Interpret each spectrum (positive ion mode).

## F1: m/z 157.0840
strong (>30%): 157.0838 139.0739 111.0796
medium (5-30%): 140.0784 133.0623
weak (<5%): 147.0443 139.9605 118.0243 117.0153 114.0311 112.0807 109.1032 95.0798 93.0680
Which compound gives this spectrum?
Precursor loses H2O to 139.0739. By mass alone: 111.0796 C7H11O+. No confident formula. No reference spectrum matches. tR 3.1 min.

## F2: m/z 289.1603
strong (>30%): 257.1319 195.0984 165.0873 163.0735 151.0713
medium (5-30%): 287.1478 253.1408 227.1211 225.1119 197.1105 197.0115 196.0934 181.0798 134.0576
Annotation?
Ion C10H21N6O4+, likely [M+H]+ of C10H20N6O4; structure open. Estimated probability 0.75. tR 3.1 min.
Candidates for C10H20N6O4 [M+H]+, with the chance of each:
- COCNc1nc(NCOC)nc(N(CO)COC)n1: 33%
- COCN(CO)c1nc(N)nc(N(COC)COC)n1: 23%
- something else: 44%
Fragment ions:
- 163.0735 = C8H9N3O+•
- 195.0984 = C7H11N6O+

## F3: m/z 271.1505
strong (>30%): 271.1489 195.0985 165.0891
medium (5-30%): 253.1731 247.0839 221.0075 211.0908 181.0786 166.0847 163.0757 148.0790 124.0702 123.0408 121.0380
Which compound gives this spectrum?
Ion formula probably C10H19N6O3+. May be an in-source fragment. tR 3.2 min.

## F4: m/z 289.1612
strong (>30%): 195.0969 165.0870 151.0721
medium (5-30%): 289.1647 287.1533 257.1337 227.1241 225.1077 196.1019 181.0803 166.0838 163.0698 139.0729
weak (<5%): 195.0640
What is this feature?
Ion C10H21N6O4+, likely [M+H]+ of C10H20N6O4; structure open. Estimated probability 0.77. tR 3.1 min.
Candidates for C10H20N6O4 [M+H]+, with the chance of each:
- COCNc1nc(NCOC)nc(N(CO)COC)n1: 33%
- COCN(CO)c1nc(N)nc(N(COC)COC)n1: 23%
- something else: 44%
Fragment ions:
- 163.0698 = C5H11N2O4+
- 195.0969 = C7H11N6O+
- 225.1077 = C8H13N6O2+
- 227.1241 = C8H15N6O2+
- 257.1337 = C9H17N6O3+

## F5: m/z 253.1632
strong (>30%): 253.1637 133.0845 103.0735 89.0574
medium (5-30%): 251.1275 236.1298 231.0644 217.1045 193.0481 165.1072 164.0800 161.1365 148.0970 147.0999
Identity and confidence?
By mass alone: 164.0800 C8H10N3O+. No confident formula. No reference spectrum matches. tR 3.1 min.

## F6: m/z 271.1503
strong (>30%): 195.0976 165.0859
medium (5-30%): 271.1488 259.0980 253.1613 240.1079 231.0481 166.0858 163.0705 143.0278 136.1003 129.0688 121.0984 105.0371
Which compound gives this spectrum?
Ion formula probably C10H19N6O3+. May be an in-source fragment. tR 3.2 min.

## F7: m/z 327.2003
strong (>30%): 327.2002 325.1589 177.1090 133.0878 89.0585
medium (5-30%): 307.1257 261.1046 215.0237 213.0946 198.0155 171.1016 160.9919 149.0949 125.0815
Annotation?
Ion formula probably C14H31O8+. Much of the strong signal is not assigned to this ion. tR 3.2 min.

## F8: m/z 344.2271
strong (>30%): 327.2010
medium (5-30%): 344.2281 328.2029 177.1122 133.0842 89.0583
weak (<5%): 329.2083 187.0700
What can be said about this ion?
Ion formula probably C14H34NO8+. Another ion of the same compound would help confirm this. tR 3.2 min.

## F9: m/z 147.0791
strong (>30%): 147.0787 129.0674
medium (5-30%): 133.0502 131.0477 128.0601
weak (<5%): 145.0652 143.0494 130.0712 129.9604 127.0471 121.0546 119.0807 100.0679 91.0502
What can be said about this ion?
Precursor loses H2O to 129.0674. No confident formula. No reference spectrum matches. tR 3.1 min.

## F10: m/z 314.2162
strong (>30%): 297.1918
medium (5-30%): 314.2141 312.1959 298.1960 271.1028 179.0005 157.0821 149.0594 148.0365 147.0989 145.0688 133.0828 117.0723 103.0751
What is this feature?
Ion formula probably C13H32NO7+. The call may need more than this one scan. tR 3.1 min.

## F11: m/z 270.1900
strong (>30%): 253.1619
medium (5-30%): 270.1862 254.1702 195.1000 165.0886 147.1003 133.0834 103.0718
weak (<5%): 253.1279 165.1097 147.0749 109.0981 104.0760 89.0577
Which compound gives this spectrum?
Precursor loses NH3 to 253.1619. No confident formula. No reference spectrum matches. tR 3.1 min.

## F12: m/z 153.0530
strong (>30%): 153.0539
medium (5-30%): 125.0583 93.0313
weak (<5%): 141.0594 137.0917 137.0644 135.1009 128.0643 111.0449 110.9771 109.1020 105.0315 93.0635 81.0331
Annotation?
Precursor loses CO to 125.0583, C2H4O2 to 93.0313. By mass alone: 81.0331 C5H5O+. No confident formula. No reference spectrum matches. tR 3.1 min.

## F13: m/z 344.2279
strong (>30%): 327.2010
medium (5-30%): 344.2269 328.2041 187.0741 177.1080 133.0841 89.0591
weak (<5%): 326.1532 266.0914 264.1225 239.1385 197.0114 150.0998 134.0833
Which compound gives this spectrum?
Ion formula probably C14H34NO8+. Another ion of the same compound would help confirm this. tR 3.1 min.

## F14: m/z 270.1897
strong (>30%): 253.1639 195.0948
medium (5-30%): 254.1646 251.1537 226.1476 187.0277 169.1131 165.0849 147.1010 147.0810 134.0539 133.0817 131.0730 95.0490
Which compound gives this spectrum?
By mass alone: 95.0490 C6H7O+. No confident formula. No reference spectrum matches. tR 3.0 min.

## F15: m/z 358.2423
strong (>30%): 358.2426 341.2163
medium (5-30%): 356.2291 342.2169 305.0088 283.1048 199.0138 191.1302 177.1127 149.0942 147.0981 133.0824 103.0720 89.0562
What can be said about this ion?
Ion formula probably C15H36NO8+. tR 3.1 min.

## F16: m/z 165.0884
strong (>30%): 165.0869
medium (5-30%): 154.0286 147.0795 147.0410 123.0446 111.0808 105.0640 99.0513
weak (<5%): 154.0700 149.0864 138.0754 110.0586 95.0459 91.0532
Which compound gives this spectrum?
By mass alone: 91.0532 C7H7+. No confident formula. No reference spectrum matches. tR 3.2 min.

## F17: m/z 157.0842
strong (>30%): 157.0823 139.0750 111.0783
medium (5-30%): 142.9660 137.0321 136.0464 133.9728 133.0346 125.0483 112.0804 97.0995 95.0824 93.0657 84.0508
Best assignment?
Precursor loses CH2O2 to 111.0783. By mass alone: 139.0750 C8H11O2+. No confident formula. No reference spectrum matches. tR 3.0 min.

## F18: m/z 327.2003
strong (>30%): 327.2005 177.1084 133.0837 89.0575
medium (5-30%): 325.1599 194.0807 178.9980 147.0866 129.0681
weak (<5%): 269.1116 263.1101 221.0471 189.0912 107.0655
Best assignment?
Ion formula probably C14H31O8+. Much of the strong signal is not assigned to this ion. tR 3.2 min.

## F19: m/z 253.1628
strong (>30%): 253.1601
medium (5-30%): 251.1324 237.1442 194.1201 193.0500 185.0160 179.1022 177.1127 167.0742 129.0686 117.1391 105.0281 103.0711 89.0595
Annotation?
By mass alone: 89.0595 C4H9O2+. No confident formula. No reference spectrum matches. tR 3.1 min.

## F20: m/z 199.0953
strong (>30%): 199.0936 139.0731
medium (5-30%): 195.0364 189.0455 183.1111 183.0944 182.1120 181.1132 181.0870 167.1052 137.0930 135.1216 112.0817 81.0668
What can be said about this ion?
Precursor loses C2H4O2 to 139.0731. No confident formula. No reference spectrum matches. tR 3.1 min.

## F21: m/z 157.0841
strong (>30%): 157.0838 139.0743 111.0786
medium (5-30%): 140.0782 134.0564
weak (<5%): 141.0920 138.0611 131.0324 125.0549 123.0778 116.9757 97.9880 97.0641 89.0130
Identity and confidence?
Precursor loses CH2O2 to 111.0786. By mass alone: 97.0641 C6H9O+. No confident formula. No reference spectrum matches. tR 3.0 min.

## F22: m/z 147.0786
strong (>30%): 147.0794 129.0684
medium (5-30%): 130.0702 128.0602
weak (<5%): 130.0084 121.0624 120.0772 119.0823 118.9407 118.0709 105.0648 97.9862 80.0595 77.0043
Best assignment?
Precursor loses H2O to 129.0684. By mass alone: 129.0684 C10H9+. No confident formula. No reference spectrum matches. tR 3.1 min.

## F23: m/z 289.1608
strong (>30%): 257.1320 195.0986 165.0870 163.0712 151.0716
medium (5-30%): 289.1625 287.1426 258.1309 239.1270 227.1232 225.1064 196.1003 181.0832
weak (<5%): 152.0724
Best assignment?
Ion C10H21N6O4+, likely [M+H]+ of C10H20N6O4; structure open. Estimated probability 0.77. tR 3.2 min.
Candidates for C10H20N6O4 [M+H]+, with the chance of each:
- COCNc1nc(NCOC)nc(N(CO)COC)n1: 33%
- COCN(CO)c1nc(N)nc(N(COC)COC)n1: 23%
- something else: 44%
Fragment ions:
- 181.0832 = C8H11N3O2+•
- 195.0986 = C9H13N3O2+•
- 227.1232 = C8H15N6O2+
- 289.1625 = precursor

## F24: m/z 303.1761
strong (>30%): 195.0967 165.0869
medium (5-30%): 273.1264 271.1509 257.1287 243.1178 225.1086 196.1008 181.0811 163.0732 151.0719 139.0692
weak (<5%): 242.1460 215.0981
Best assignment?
Ion formula probably C11H23N6O4+. tR 3.2 min.

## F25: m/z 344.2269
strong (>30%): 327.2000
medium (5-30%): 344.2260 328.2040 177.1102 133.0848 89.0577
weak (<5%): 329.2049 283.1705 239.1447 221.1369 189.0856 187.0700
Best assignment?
[M+NH4]+ of C14H30O8; best candidate, uncertain: heptaethylene glycol, OCCOCCOCCOCCOCCOCCOCCO. Another ion of the same compound would help confirm this. Estimated probability 0.58. tR 3.2 min.
Fragment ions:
- 133.0848 = C6H13O3+
- 177.1102 = C8H17O4+
- 327.2000 = C14H31O8+
- 344.2260 = precursor

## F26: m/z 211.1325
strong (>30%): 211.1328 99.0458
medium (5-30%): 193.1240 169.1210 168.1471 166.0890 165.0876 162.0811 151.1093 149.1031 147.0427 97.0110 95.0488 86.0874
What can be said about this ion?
Ion formula probably C12H19O3+. Much of the strong signal is not assigned to this ion. tR 3.1 min.

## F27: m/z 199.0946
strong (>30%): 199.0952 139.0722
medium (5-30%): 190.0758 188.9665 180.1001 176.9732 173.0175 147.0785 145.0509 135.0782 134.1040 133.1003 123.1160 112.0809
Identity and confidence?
Precursor loses C2H4O2 to 139.0722, CH2O2 + H2O to 135.0782. By mass alone: 133.1003 C10H13+, 123.1160 C9H15+. No confident formula. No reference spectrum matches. tR 3.0 min.

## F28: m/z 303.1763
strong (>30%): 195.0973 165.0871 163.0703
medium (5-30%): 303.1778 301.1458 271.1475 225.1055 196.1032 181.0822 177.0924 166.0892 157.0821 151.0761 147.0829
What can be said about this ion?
Ion formula probably C11H23N6O4+. tR 3.2 min.

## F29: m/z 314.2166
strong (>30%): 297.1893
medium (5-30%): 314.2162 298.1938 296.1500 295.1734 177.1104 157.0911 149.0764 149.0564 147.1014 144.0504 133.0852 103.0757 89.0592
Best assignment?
Ion formula probably C13H32NO7+. Estimated probability 0.57. tR 3.1 min.
Candidates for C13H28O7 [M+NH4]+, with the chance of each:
- hexaethylene glycol monomethyl ether, COCCOCCOCCOCCOCCOCCO: 38%
- something else: 62%
Fragment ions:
- 89.0592 = C4H9O2+
- 133.0852 = C6H13O3+
- 147.1014 = C7H15O3+
- 297.1893 = C13H29O7+
- 314.2162 = precursor

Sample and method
Species named by the depositors: Sediment community
MS platform: maXis
Method: maXis
Extract: ethyl acetate
Material: sediment extract
Project: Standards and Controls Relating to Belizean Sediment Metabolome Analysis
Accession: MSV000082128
